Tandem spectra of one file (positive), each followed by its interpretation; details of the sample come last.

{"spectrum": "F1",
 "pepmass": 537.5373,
 "msms": {"183.1031": 7,"189.1715": 5,"196.9742": 5,"240.2420": 5,"241.0916": 5,"281.2980": [5, "C18H37N2+"],"282.2807": [82, "C18H36NO+"],"283.2829": 34,"297.2374": 5,"299.3072": [27, "C18H39N2O+"],"309.2891": [5, "C19H37N2O+"],"324.8066": 5,"383.1898": 6,"394.7451": 5,"477.3047": 6,"483.3817": 7,"535.6727": 9,"537.5327": [100, "C34H69N2O2+ (precursor)"]}}
Best ion formula, uncertain: C34H69N2O2+. (p = 0.59). Retention 8.8 min.
Ranked candidates for C34H68N2O2 [M+H]+: N-[2-(hexadecanoylamino)ethyl]hexadecanamide, CCCCCCCCCCCCCCCC(=O)NCCNC(=O)CCCCCCCCCCCCCCC (21%); something else (79%)

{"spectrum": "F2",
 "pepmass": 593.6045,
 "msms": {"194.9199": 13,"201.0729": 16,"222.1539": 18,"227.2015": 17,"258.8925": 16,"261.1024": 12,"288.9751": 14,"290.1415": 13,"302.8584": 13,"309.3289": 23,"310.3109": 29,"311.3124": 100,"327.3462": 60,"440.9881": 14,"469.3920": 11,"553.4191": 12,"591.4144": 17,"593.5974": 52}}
Best ion formula, uncertain: C38H77N2O2+. A better scan would help confirm this. Some main peaks are unassigned, so the spectrum may be mixed. Retention 9.5 min.

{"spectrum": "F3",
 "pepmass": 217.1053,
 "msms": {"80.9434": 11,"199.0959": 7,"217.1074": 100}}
Reads as inorganic or metal-containing ion. A better scan would help confirm this. (p = 0.78). Retention 9.3 min.

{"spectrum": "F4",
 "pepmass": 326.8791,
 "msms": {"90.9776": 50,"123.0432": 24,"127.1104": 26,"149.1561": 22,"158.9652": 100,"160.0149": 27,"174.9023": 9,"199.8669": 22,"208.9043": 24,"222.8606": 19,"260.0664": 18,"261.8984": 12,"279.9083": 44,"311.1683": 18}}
Reads as inorganic or metal-containing ion. A better scan would help confirm this. (p = 0.76). Retention 9.3 min.

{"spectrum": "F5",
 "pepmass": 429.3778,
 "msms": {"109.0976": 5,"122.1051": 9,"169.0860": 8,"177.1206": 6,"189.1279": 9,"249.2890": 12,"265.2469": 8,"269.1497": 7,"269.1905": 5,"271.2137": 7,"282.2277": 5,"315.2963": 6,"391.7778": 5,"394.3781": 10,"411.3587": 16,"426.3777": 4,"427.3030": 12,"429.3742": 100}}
Best ion formula, uncertain: C29H49O2+. A better scan would help confirm this. Retention 8.6 min.

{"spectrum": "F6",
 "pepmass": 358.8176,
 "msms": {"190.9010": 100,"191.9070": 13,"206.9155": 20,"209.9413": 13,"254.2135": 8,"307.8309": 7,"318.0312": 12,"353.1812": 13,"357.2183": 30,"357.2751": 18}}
Reads as inorganic or metal-containing ion. A better scan would help confirm this. (p = 0.70). Retention 9.2 min.

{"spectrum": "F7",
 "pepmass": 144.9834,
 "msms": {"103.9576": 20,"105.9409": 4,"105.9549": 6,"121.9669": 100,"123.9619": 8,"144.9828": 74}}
Reads as inorganic or metal-containing ion. (p = 0.80). Retention 8.9 min.

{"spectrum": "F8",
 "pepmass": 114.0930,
 "msms": {"96.0806": [17, "C6H10N+ loss of H2O"],"97.0626": 11,"111.6070": 2,"112.3822": 3,"114.0924": [100, "C6H12NO+ (precursor)"]}}
Ion C6H12NO+, likely [M+H]+ of C6H11NO; structure open. (p = 0.77). Retention 9.2 min.

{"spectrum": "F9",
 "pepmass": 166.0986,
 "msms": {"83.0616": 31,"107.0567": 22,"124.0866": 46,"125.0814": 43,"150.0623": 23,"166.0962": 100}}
Best ion formula, uncertain: C8H12N3O+. A better scan would help confirm this. Retention 9.1 min.

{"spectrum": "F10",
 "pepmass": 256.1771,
 "msms": {"89.0600": [31, "C4H9O2+ (*CCOCCO)"],"133.0863": [35, "C6H13O3+ (*CCOCCOCCO)"],"195.1301": 24,"197.0788": 12,"199.0603": 17,"213.2435": 29,"214.9468": 18,"216.0728": 21,"233.9154": 19,"239.1490": [100, "C10H23O6+ loss of NH3"],"251.9459": 17}}
Likely pentaethylene glycol, OCCOCCOCCOCCOCCO (C10H22O6, [M+NH4]+). A better scan would help confirm this. (p = 0.81). Retention 9.1 min.
Ranked candidates for C10H22O6 [M+NH4]+: pentaethylene glycol, OCCOCCOCCOCCOCCO (81%); something else (19%)

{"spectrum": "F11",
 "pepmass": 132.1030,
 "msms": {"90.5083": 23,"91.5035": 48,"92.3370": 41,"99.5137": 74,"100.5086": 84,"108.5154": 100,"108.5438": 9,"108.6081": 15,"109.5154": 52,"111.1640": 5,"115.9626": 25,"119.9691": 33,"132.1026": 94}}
Ion formula C6H14NO2+; adduct and structure open. A better scan would help confirm this. Some main peaks are unassigned, so the spectrum may be mixed. Retention 8.6 min.

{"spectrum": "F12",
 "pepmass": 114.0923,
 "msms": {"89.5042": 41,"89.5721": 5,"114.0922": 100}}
Ion formula C6H12NO+; adduct and structure open. A better scan would help confirm this. Retention 8.5 min.

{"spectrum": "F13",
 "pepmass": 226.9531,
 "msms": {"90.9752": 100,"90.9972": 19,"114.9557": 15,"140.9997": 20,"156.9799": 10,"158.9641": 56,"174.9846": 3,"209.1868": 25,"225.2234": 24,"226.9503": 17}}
Reads as salt cluster ion (C3HO4F3Na3+). A better scan would help confirm this. (p = 0.95). Retention 9.3 min.

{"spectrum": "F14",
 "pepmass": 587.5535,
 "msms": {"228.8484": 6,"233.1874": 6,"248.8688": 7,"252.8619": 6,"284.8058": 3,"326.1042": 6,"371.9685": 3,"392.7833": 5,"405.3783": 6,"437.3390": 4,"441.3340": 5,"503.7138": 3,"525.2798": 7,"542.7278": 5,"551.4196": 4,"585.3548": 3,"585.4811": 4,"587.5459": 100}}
Ion formula C36H72N2NaO2+; adduct and structure open. This ion alone may not settle the call. Retention 8.6 min.

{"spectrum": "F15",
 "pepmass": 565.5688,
 "msms": {"176.0970": 2,"227.2045": 3,"281.2921": [11, "C18H37N2+"],"282.2798": [33, "C18H36NO+"],"283.2853": 11,"284.2920": [3, "C18H38NO+"],"299.3022": 9,"300.3138": 2,"309.3273": [10, "C20H41N2+"],"310.3115": [54, "C20H40NO+"],"311.3140": 9,"312.3166": 3,"327.3368": [7, "C20H43N2O+"],"328.3415": 5,"337.1020": 2,"346.8152": 2,"563.3771": 2,"565.5661": [100, "C36H73N2O2+ (precursor)"]}}
[M+H]+ of C36H72N2O2; probably N-[2-(hexadecanoylamino)ethyl]octadecanamide, CCCCCCCCCCCCCCCCCC(=O)NCCNC(=O)CCCCCCCCCCCCCCC or a near isomer. (p = 0.72). Retention 8.7 min.
Ranked candidates for C36H72N2O2 [M+H]+: N-[2-(hexadecanoylamino)ethyl]octadecanamide, CCCCCCCCCCCCCCCCCC(=O)NCCNC(=O)CCCCCCCCCCCCCCC (72%); something else (28%)

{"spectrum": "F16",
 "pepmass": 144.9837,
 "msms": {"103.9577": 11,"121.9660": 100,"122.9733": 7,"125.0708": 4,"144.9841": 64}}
Ion formula C5H2N2NaS+; adduct and structure open. A better scan would help confirm this. Some main peaks are unassigned, so the spectrum may be mixed. Retention 9.5 min.

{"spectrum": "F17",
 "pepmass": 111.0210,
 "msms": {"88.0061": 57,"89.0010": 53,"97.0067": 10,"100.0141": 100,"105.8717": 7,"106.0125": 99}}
Best ion formula, uncertain: C2H8O3P+. A better scan would help confirm this. Some main peaks are unassigned, so the spectrum may be mixed. Retention 8.4 min.

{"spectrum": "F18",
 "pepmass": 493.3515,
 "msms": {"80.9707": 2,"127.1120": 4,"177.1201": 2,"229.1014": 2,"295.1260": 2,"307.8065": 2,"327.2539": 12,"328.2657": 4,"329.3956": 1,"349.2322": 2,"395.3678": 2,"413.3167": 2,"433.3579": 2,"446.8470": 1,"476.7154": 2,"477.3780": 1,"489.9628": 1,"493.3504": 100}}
Best ion formula, uncertain: C27H50NaO6+. Retention 8.8 min.

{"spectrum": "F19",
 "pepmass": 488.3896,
 "msms": {"97.0627": 13,"181.0718": 4,"248.7816": 8,"249.7925": 3,"284.8139": 6,"306.8066": 7,"327.2518": [100, "C19H35O4+"],"328.2556": 21,"346.1967": 9,"352.7979": 8,"406.7898": 7}}
Best ion formula, uncertain: C27H54NO6+. Retention 8.8 min.

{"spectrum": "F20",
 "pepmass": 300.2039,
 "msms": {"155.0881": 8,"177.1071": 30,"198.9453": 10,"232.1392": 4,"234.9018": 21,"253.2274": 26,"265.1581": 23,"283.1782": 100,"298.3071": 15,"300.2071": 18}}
Best ion formula, uncertain: C12H30NO7+. A better scan would help confirm this. Retention 9.1 min.

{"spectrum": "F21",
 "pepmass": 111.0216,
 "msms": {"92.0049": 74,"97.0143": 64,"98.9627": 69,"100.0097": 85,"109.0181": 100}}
Best ion formula, uncertain: C2H8O3P+. A better scan would help confirm this. Retention 9.1 min.

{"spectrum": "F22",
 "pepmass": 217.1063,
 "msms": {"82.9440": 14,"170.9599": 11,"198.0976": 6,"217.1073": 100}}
Reads as inorganic or metal-containing ion. A better scan would help confirm this. (p = 0.77). Retention 8.8 min.

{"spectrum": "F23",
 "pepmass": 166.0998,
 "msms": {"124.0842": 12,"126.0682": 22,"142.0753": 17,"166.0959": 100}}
Best ion formula, uncertain: C8H12N3O+. A better scan would help confirm this. Retention 9.5 min.

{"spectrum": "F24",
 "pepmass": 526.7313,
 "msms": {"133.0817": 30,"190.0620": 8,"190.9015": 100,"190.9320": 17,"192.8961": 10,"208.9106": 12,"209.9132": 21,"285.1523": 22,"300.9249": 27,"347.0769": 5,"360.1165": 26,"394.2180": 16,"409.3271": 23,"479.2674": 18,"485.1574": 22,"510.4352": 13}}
Reads as inorganic or metal-containing ion. A better scan would help confirm this. (p = 0.70). Retention 9.0 min.

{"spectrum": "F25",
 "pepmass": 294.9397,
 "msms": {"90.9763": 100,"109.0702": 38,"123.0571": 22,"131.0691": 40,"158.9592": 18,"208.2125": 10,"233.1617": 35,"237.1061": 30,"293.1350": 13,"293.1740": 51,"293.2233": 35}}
Reads as inorganic or metal-containing ion. A better scan would help confirm this. (p = 0.77). Retention 9.5 min.

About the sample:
Sample origin: Homo sapiens
Acquired on: maXis
Extract: ethanol-water 1:1
Method: C18 reverse phase, ESI positive, maXis
Clinical group: healthy
Material: facial skin swab
Project: Shiseido skin samples
